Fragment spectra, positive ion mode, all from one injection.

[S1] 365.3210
69.070 73 C5H9+
71.086 41 C5H11+
81.070 202 C6H9+
83.086 66 C6H11+
95.086 198 C7H11+
97.101 48 C7H13+
109.102 60 C8H13+
138.056 40
145.102 43 C11H13+
157.101 619 C12H13+
158.105 90
159.117 385 C12H15+
160.120 46
183.117 46 C14H15+
197.133 50 C15H17+
211.149 47 C16H19+
225.164 41 C17H21+
365.321 999 C27H41+ (precursor)
ID: Best ion formula, uncertain: C27H41+. Retention time: 6.9 min.

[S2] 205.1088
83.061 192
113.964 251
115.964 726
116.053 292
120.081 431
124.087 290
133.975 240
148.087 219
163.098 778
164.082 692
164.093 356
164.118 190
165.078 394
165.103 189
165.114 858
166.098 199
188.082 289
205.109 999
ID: Precursor loses NH3 to 188.082, C2H2O to 163.098. Low-mass fragments fit 165.114 C8H13N4+, 164.093 C7H10N5+, 163.098 C8H11N4+, 148.087 C8H10N3+, 124.087 C6H10N3+, 120.081 C8H10N+, 83.061 C4H7N2+. Retention time: 7.1 min.

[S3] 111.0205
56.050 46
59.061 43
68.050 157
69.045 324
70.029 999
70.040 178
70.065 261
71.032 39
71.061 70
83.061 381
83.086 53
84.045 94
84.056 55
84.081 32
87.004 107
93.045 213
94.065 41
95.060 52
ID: Unassigned. Retention time: 7.7 min.

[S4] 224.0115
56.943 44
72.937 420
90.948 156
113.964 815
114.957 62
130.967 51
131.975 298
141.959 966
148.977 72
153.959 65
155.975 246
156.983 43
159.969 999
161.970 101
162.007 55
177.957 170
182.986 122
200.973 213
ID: Likely inorganic or metal-containing ion. Retention time: 9.0 min.

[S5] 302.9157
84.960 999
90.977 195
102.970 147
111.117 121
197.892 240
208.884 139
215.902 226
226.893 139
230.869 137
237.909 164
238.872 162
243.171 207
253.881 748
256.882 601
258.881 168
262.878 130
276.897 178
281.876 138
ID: Likely inorganic or metal-containing ion. Retention time: 8.8 min.

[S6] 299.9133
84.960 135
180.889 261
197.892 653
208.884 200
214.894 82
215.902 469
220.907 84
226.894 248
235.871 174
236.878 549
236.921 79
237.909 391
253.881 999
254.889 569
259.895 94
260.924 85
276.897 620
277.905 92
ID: Likely inorganic or metal-containing ion. Retention time: 7.9 min.

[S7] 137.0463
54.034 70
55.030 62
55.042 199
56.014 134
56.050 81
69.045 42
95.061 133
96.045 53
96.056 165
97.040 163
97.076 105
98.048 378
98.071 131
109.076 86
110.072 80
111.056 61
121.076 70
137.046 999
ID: Likely formula C5H4N4O ([M+H]+, ion C5H5N4O+). Retention time: 7.2 min.

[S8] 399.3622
55.055 47 C4H7+
57.070 91 C4H9+
69.070 41 C5H9+
71.086 44 C5H11+
81.070 94 C6H9+
83.049 66 C5H7O+
83.086 60 C6H11+
95.086 96 C7H11+
97.065 981 C6H9O+
98.068 40
109.065 999 C7H9O+
109.101 71 C8H13+
110.068 74
123.081 106 C8H11O+
135.117 48 C10H15+
149.133 42 C11H17+
381.353 67 C28H45+ (loss of H2O)
399.363 617 C28H47O+ (precursor)
ID: Tentatively campest-4-en-3-one, CC(C)C(C)CCC(C)C1CCC2C3CCC4=CC(=O)CCC4(C)C3CCC12C (C28H46O, [M+H]+). Class: Steroids and steroid derivatives. Retention time: 7.1 min.
Ranked candidates for C28H46O [M+H]+: campest-4-en-3-one, CC(C)C(C)CCC(C)C1CCC2C3CCC4=CC(=O)CCC4(C)C3CCC12C 69%; CCC(C)CCCC(C)C1CCC2C3CCC4=CC(=O)CCC4(C)C3CCC12C 3%; not listed 28%

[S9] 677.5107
57.034 125 C3H5O+
57.070 38 C4H9+
59.050 468 C3H7O+
71.086 39 C5H11+
81.070 67 C6H9+
87.044 84 C4H7O2+
89.060 69
117.091 116 C6H13O2+
128.032 353 C3H7NNaO3+
133.086 45
173.010 81
255.000 76
348.251 127 C19H35NNaO3+
417.274 95 C22H38N2NaO4+
435.283 251 C22H40N2NaO5+
590.478 217
659.498 39 C37H68N2NaO6+ (loss of H2O)
677.509 999 C37H70N2NaO7+ (precursor)
ID: Likely formula C37H70N2O7 ([M+Na]+, ion C37H70N2NaO7+). This ion alone may not settle the call. Retention time: 6.9 min.

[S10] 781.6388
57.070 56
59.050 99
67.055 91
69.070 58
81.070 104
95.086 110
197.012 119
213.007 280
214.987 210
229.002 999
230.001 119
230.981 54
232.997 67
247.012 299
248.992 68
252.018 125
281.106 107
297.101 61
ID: Low-mass fragments fit 95.086 C7H11+, 81.070 C6H9+, 69.070 C5H9+, 67.055 C5H7+, 59.050 C3H7O+, 57.070 C4H9+. Retention time: 6.8 min.

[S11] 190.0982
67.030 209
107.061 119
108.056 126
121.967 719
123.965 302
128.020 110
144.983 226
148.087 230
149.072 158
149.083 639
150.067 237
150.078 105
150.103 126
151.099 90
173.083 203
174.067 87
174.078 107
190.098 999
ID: Best ion formula, uncertain: C10H12N3O+. The call may need more than this one scan. Retention time: 7.4 min.

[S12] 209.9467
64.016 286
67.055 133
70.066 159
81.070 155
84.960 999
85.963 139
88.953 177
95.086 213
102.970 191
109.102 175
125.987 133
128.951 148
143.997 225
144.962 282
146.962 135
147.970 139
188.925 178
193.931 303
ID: Likely inorganic or metal-containing ion. This scan alone may not settle the call. Retention time: 8.4 min.

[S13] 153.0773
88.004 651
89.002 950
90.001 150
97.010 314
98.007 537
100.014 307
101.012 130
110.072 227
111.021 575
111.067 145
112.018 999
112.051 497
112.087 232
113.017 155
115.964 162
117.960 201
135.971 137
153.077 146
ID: Best ion formula, uncertain: C6H9N4O+. The call may need more than this one scan. Some main peaks are unassigned, so the spectrum may be mixed. Retention time: 7.5 min.

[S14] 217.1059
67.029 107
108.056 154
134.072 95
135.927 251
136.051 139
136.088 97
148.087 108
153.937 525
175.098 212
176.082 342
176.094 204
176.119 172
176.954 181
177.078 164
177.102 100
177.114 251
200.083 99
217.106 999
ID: Low-mass fragments fit 148.087 C8H10N3+, 136.088 C7H10N3+, 134.072 C7H8N3+, 108.056 C5H6N3+, 67.029 C3H3N2+. Retention time: 7.5 min.

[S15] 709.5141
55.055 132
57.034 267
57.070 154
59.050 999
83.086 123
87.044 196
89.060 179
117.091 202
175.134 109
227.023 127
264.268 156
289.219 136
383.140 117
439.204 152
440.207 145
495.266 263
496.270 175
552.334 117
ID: Low-mass fragments fit 117.091 C6H13O2+, 89.060 C4H9O2+, 87.044 C4H7O2+, 83.086 C6H11+, 59.050 C3H7O+, 57.070 C4H9+, 57.034 C3H5O+, 55.055 C4H7+. Retention time: 7.7 min.

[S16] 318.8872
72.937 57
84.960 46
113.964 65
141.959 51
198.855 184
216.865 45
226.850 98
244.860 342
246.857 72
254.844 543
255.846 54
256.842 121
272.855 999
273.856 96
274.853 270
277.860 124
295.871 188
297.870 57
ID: Likely inorganic or metal-containing ion. Retention time: 7.8 min.

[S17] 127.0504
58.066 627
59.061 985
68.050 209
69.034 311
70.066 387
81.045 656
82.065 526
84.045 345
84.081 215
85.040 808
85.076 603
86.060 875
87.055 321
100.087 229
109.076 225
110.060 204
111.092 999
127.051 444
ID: Likely formula C5H6N2O2 ([M+H]+, ion C5H7N2O2+). Retention time: 7.4 min.

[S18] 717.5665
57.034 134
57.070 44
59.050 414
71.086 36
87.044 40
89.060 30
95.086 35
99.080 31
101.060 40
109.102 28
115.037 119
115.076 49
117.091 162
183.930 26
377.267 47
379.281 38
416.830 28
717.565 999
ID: Low-mass fragments fit 117.091 C6H13O2+, 115.076 C6H11O2+, 109.102 C8H13+, 101.060 C5H9O2+, 99.080 C6H11O+, 95.086 C7H11+, 89.060 C4H9O2+, 87.044 C4H7O2+, 71.086 C5H11+, 59.050 C3H7O+, 57.070 C4H9+, 57.034 C3H5O+. Retention time: 7.5 min.

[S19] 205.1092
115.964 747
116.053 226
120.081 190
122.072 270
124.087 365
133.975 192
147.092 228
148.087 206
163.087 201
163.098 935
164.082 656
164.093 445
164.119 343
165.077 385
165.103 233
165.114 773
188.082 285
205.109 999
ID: Precursor loses NH3 to 188.082, C2H2O to 163.098. Low-mass fragments fit 165.114 C8H13N4+, 164.093 C7H10N5+, 163.098 C8H11N4+, 148.087 C8H10N3+, 147.092 C9H11N2+, 124.087 C6H10N3+, 122.072 C6H8N3+, 120.081 C8H10N+. Retention time: 7.6 min.

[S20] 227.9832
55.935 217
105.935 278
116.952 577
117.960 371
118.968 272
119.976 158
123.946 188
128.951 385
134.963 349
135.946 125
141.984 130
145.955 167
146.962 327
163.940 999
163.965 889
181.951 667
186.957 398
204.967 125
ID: Likely inorganic or metal-containing ion. Retention time: 8.0 min.

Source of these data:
Sample origin: Mus musculus
MS platform: Q-Exactive
Sample: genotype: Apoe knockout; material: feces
Title: ApoEKO IHC mousegut
